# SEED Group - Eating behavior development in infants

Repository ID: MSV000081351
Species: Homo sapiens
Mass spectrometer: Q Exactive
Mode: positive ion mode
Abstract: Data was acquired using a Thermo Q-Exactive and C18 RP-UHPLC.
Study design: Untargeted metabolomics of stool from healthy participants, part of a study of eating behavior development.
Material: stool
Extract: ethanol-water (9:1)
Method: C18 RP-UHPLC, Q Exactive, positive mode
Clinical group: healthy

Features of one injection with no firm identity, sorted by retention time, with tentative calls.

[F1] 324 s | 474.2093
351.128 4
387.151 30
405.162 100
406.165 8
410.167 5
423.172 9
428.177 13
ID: Formula candidates: C18H37NO11P+, score 0.13.

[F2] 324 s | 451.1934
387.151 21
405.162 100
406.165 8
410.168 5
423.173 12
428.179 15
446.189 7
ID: Ion formula probably C21H32NaO9+. Another ion of the same compound would help confirm this. Much of the strong signal is not assigned to this ion.

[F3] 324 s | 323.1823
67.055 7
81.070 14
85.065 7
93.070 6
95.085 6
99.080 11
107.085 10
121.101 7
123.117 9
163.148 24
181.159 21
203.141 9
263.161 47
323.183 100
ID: C16H28NaO5+; most likely C16H28O5 as [M+Na]+. No structure assigned. (p = 0.78).
Peak assignments: m/z 67.055 C5H7+; m/z 81.070 C6H9+; m/z 85.065 C5H9O+; m/z 93.070 C7H9+; m/z 95.085 C7H11+; m/z 99.080 C6H11O+; m/z 107.085 C8H11+; m/z 121.101 C9H13+; m/z 123.117 C9H15+; m/z 163.148 C12H19+ (loss of C4H9NaO5); m/z 181.159 C12H21O+ (loss of C4H7NaO4); m/z 203.141 C12H20NaO+ (loss of C4H8O4); m/z 263.161 C14H24NaO3+ (loss of C2H4O2); m/z 323.183 C16H28NaO5+ precursor

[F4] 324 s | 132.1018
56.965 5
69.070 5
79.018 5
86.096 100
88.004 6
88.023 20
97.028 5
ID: Tentatively Leucine, CC(C)CC(N)C(=O)O or a related isomer (C6H13NO2, [M+H]+). (p = 0.50).
Peak assignments: m/z 69.070 C5H9+ (loss of CH5NO2); m/z 86.096 C5H12N+ (loss of CH2O2)
Chance of each structure for C6H13NO2 [M+H]+: Leucine, CC(C)CC(N)C(=O)O: 50%; Isoleucine, CCC(C)C(N)C(=O)O: 8%; Norleucine, CCCCC(N)C(=O)O: 3%; something else: 39%

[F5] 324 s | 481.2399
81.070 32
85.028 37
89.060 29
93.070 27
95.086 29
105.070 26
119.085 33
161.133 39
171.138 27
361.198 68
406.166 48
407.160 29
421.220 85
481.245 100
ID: Neutral losses: C2H4O2 to 421.220. Small ions: 171.138 C10H19O2+, 161.133 C12H17+, 119.085 C9H11+, 105.070 C8H9+, 95.086 C7H11+, 93.070 C7H9+, 89.060 C4H9O2+, 85.028 C4H5O2+, 81.070 C6H9+.

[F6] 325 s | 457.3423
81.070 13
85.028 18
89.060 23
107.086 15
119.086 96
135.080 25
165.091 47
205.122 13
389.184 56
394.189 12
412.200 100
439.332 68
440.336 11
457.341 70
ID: C28H45N2O3+; most likely C28H44N2O3 as [M+H]+. No structure assigned. A better scan would help confirm this. (p = 0.83).
Peak assignments: m/z 81.070 C6H9+; m/z 85.028 C4H5O2+; m/z 107.086 C8H11+; m/z 119.086 C9H11+; m/z 135.080 C9H11O+; m/z 165.091 C10H13O2+; m/z 205.122 C13H17O2+; m/z 439.332 C28H43N2O2+ (loss of H2O); m/z 457.341 C28H45N2O3+ precursor

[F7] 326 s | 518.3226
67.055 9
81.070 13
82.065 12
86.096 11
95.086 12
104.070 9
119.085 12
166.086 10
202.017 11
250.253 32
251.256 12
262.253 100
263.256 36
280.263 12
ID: Small ions: 119.085 C9H11+, 104.070 C4H10NO2+, 95.086 C7H11+, 86.096 C5H12N+, 82.065 C5H8N+, 81.070 C6H9+, 67.055 C5H7+.

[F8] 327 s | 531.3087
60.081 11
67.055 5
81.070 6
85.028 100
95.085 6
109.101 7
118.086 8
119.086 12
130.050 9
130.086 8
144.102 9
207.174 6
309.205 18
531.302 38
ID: Formula candidates: C26H47N2O7S+, score 0.64. Assuming C26H47N2O7S+: fragments: 309.205 C18H29O4+, 207.174 C14H23O+, 144.102 C7H14NO2+, 130.086 C6H12NO2+, 130.050 C5H8NO3+, 119.086 C9H11+, 118.086 C5H12NO2+, 109.101 C8H13+, 95.085 C7H11+, 85.028 C4H5O2+, 81.070 C6H9+, 67.055 C5H7+, 60.081 C3H10N+.
